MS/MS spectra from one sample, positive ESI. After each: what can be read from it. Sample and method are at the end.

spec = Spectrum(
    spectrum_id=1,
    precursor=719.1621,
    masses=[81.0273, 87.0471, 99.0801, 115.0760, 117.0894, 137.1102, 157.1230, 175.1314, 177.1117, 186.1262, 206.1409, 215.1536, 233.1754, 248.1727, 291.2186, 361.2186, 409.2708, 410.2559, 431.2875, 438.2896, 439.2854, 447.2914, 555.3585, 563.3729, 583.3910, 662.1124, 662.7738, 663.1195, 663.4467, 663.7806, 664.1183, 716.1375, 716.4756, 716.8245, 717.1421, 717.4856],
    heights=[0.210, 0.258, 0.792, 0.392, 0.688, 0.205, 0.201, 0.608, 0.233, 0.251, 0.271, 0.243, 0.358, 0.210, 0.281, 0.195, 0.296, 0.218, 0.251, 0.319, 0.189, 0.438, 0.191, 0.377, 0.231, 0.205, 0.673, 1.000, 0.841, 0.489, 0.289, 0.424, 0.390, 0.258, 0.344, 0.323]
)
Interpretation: Best ion formula, uncertain: C36H31O16+. A better scan would help confirm this. Some main peaks are unassigned, so the spectrum may be mixed. Observed at 558 s.

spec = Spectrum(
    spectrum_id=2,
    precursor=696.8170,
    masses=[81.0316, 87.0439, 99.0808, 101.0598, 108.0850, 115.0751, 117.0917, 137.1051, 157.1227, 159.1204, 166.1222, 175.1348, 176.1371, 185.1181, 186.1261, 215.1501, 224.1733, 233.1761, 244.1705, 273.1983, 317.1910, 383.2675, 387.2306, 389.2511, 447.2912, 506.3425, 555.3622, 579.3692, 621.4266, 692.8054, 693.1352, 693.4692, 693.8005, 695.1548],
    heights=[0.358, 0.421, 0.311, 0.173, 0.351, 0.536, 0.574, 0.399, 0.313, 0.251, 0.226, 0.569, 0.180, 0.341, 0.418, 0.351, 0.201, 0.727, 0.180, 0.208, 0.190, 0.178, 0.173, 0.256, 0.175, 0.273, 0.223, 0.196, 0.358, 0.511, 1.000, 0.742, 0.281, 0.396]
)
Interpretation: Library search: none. No formula scored well. Small ions: 157.1227 C9H17O2+, 115.0751 C6H11O2+, 101.0598 C5H9O2+, 99.0808 C6H11O+, 87.0439 C4H7O2+. Observed at 558 s.

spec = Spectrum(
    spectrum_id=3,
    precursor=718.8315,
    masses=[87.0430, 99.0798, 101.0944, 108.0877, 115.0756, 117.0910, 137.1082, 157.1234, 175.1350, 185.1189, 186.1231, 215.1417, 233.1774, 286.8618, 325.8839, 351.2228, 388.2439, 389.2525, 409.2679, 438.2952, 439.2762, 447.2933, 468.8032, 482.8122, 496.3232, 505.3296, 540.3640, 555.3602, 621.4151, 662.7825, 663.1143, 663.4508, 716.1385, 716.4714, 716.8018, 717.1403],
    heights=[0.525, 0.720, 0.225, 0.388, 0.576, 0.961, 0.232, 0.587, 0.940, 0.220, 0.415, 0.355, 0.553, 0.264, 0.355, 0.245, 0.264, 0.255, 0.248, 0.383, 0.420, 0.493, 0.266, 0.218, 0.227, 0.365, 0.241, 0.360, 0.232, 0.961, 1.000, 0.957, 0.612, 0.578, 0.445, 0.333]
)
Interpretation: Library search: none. No formula scored well. Small ions: 117.0910 C6H13O2+, 115.0756 C6H11O2+. Observed at 559 s.

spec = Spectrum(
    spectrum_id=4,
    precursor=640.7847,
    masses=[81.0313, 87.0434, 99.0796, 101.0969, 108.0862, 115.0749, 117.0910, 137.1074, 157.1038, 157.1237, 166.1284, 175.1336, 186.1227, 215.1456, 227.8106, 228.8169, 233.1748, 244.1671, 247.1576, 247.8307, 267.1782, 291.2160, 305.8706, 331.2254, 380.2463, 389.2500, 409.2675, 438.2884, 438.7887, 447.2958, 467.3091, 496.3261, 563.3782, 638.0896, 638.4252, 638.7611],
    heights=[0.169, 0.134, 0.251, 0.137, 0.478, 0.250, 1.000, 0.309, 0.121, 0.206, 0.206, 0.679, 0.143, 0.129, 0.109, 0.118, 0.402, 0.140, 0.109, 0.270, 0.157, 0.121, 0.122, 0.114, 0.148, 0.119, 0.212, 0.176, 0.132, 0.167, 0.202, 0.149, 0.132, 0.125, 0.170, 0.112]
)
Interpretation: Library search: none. No formula scored well. Small ions: 137.1074 C8H13N2+, 117.0910 C6H13O2+. Observed at 558 s.

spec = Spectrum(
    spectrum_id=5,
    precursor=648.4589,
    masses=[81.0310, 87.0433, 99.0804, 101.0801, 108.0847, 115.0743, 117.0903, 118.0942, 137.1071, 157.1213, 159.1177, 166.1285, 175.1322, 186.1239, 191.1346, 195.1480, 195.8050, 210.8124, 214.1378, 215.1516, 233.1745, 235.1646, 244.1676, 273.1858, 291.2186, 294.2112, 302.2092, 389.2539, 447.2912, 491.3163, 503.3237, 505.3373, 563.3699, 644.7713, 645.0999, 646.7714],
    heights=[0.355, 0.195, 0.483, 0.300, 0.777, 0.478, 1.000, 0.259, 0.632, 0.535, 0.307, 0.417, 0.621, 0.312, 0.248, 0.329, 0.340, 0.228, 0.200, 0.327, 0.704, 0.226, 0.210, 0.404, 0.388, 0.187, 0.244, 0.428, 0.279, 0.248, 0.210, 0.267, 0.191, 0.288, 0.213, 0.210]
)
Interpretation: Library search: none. No formula scored well. Small ions: 137.1071 C8H13N2+, 99.0804 C6H11O+. Observed at 555 s.

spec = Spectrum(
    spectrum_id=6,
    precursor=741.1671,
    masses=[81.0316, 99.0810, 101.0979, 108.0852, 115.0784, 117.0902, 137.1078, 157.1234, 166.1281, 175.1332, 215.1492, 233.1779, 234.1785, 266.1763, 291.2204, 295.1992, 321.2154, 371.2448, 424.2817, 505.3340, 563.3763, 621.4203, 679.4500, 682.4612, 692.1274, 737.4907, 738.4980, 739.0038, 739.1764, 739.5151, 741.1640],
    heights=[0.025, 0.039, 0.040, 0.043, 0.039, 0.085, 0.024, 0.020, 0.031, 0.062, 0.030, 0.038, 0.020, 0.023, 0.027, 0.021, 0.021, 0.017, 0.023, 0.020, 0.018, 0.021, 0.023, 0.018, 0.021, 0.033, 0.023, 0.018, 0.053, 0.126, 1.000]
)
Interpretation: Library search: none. No formula scored well. Small ions: 137.1078 C8H13N2+, 99.0810 C6H11O+. Observed at 556 s.

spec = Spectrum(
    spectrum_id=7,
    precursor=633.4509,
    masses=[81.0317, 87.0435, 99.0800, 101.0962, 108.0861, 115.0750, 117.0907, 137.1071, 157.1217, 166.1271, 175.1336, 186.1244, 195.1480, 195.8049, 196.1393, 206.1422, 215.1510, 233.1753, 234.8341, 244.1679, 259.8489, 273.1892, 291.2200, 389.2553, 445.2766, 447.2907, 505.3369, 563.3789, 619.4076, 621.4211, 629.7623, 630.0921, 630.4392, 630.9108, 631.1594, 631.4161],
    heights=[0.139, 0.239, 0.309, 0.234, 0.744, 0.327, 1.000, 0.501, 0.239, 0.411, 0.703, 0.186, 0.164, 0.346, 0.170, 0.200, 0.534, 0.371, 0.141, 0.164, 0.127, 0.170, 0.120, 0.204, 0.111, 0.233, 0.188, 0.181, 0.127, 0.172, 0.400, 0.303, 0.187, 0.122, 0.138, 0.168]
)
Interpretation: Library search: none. No formula scored well. Small ions: 137.1071 C8H13N2+, 117.0907 C6H13O2+, 101.0962 C6H13O+, 87.0435 C4H7O2+. Observed at 559 s.

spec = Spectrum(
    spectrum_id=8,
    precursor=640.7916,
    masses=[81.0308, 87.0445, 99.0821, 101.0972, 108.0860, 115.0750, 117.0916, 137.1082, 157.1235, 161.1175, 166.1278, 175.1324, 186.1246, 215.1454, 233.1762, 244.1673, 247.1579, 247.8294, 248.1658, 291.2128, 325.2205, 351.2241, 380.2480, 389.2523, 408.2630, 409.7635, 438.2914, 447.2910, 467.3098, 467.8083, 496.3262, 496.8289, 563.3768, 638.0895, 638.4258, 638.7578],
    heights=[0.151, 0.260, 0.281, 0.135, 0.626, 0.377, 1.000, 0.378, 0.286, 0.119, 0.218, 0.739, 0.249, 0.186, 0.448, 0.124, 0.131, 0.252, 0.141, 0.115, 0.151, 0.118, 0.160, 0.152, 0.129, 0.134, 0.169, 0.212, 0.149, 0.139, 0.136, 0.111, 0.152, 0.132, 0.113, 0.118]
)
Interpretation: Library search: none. No formula scored well. Small ions: 161.1175 C8H17O3+, 117.0916 C6H13O2+, 115.0750 C6H11O2+, 87.0445 C4H7O2+. Observed at 556 s.

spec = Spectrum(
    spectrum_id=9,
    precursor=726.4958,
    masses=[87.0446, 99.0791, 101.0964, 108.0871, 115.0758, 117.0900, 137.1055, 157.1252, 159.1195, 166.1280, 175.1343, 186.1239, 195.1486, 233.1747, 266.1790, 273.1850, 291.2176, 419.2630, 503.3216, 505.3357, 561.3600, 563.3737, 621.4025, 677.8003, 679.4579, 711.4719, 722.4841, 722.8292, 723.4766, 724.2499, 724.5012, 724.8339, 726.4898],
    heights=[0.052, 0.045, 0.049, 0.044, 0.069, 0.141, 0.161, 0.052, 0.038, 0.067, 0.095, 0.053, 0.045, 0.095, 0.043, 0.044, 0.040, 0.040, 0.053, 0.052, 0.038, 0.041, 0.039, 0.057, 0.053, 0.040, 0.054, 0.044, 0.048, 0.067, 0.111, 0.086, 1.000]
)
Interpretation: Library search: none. No formula scored well. Small ions: 115.0758 C6H11O2+, 101.0964 C6H13O+, 87.0446 C4H7O2+. Observed at 554 s.

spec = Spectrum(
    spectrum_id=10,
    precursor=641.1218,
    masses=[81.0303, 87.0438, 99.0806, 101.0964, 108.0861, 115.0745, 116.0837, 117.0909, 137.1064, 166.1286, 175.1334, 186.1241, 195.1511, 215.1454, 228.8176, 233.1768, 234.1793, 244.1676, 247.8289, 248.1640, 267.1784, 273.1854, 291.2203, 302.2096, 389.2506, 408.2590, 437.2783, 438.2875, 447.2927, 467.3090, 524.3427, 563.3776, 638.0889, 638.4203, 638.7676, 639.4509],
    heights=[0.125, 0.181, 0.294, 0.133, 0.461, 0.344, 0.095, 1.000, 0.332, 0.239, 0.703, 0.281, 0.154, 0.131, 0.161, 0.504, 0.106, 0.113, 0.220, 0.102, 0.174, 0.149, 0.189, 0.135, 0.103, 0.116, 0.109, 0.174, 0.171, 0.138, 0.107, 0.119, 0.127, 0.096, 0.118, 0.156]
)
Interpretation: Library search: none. No formula scored well. Small ions: 117.0909 C6H13O2+, 101.0964 C6H13O+, 99.0806 C6H11O+, 87.0438 C4H7O2+. Observed at 557 s.

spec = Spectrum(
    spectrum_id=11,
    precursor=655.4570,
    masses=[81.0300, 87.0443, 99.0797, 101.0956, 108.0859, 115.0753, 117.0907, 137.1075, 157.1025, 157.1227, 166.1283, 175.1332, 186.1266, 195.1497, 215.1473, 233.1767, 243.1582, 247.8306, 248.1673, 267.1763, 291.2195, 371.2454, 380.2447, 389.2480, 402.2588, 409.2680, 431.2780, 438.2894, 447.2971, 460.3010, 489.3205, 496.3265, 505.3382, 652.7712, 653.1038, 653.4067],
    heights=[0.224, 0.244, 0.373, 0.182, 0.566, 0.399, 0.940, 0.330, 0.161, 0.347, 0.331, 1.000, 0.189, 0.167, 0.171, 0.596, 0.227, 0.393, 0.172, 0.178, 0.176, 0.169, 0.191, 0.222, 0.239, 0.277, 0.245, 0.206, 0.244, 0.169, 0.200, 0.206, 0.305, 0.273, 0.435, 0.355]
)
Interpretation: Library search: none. No formula scored well. Small ions: 157.1227 C9H17O2+, 137.1075 C8H13N2+, 117.0907 C6H13O2+, 115.0753 C6H11O2+, 87.0443 C4H7O2+. Observed at 554 s.

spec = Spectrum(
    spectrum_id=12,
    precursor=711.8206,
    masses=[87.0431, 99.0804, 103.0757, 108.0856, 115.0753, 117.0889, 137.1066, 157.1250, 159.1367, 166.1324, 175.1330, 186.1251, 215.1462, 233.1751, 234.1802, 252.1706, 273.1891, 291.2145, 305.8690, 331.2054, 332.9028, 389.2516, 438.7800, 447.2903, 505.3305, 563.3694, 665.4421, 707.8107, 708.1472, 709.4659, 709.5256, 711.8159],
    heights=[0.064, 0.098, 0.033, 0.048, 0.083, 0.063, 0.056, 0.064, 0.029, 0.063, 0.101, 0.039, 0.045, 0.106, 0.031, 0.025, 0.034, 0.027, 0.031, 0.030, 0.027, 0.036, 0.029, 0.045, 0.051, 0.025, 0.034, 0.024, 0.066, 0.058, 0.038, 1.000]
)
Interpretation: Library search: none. No formula scored well. Small ions: 115.0753 C6H11O2+, 103.0757 C5H11O2+, 99.0804 C6H11O+. Observed at 556 s.

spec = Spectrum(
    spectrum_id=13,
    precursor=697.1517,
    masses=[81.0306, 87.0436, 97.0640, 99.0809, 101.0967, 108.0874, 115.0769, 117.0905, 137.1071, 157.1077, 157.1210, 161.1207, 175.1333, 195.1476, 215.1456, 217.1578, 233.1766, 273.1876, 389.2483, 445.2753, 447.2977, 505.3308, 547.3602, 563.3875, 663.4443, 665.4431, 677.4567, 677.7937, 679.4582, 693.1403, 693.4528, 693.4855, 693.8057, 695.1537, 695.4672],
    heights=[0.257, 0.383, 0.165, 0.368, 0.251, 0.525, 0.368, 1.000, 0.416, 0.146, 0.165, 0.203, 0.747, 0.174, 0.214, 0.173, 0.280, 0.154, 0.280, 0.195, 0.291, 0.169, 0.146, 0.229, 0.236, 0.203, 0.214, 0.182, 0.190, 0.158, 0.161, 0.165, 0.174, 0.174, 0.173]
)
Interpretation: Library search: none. No formula scored well. Small ions: 137.1071 C8H13N2+, 101.0967 C6H13O+, 99.0809 C6H11O+, 87.0436 C4H7O2+. Observed at 559 s.

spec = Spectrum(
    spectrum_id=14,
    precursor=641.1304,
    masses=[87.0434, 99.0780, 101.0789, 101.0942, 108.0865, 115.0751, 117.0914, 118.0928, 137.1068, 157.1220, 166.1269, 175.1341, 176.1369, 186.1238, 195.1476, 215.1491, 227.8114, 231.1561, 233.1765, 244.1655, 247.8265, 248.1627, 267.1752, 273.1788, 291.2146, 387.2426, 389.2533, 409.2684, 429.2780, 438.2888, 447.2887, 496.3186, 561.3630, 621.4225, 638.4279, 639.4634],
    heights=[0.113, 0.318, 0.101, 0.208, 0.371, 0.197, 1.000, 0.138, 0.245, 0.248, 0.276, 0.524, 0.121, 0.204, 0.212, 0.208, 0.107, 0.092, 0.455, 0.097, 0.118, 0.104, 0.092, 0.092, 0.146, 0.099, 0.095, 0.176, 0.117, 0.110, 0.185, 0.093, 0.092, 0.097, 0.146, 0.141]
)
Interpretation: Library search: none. No formula scored well. Small ions: 157.1220 C9H17O2+, 137.1068 C8H13N2+, 117.0914 C6H13O2+, 115.0751 C6H11O2+. Observed at 556 s.

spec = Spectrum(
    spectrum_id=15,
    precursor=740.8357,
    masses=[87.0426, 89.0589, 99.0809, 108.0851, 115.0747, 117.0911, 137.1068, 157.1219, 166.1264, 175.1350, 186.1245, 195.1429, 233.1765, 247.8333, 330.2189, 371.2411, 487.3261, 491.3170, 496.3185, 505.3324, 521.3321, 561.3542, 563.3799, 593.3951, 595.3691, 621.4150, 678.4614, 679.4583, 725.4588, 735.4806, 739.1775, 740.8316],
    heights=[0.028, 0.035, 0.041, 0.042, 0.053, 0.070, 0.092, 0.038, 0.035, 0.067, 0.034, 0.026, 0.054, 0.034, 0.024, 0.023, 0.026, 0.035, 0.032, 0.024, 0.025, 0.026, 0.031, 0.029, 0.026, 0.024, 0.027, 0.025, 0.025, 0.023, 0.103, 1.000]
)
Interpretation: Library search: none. No formula scored well. Small ions: 137.1068 C8H13N2+, 117.0911 C6H13O2+, 99.0809 C6H11O+. Observed at 557 s.

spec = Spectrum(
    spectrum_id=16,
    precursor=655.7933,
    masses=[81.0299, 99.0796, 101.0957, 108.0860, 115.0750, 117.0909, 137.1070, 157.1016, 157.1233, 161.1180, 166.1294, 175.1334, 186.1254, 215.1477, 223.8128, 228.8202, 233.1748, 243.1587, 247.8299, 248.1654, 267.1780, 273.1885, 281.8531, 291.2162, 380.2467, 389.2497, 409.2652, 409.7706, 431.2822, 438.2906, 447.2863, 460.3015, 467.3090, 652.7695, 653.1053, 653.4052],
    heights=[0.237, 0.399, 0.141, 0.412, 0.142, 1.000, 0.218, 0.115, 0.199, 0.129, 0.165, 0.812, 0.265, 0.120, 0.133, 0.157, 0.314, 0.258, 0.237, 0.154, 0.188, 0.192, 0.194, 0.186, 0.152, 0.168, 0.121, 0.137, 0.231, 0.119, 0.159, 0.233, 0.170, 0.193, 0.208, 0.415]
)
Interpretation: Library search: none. No formula scored well. Small ions: 157.1016 C12H13+, 137.1070 C8H13N2+, 117.0909 C6H13O2+, 115.0750 C6H11O2+. Observed at 554 s.
